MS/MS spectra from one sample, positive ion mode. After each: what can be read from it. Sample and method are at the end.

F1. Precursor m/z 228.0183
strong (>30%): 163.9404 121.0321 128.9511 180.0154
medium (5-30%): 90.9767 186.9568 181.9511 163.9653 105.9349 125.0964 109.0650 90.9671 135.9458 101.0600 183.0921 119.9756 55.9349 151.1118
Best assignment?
Losses from the precursor: CH4S to 180.0154. tR 2.7 min.

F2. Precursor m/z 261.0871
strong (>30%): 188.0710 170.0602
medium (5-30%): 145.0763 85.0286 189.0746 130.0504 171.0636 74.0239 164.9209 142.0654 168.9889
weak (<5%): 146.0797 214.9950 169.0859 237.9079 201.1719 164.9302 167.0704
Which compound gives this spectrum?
Likely O=C(O)C1Cc2c([nH]c3ccccc23)C(C(=O)O)N1 (C13H12N2O4, [M+H]+). tR 2.4 min.
Peak assignments: 74.0239 = C2H4NO2+; 85.0286 = C4H5O2+; 130.0504 = C5H8NO3+; 142.0654 = C10H8N+; 145.0763 = C9H9N2+; 170.0602 = C11H8NO+ (C2H5NO3 lost); 188.0710 = C11H10NO2+ (C2H3NO2 lost)
Possible structures for C13H12N2O4 [M+H]+ (probability): 0.71 O=C(O)C1Cc2c([nH]c3ccccc23)C(C(=O)O)N1; 0.29 not listed

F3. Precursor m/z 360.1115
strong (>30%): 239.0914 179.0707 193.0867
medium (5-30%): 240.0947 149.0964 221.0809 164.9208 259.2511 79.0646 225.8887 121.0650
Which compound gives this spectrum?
Tentative composition C15H22NO7S+. tR 2.6 min.
Peak assignments: 121.0650 = C8H9O+; 149.0964 = C10H13O+; 179.0707 = C10H11O3+; 193.0867 = C11H13O3+; 221.0809 = C12H13O4+; 239.0914 = C12H15O5+

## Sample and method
Sample origin: Homo sapiens
Mass spectrometer: Q Exactive
Study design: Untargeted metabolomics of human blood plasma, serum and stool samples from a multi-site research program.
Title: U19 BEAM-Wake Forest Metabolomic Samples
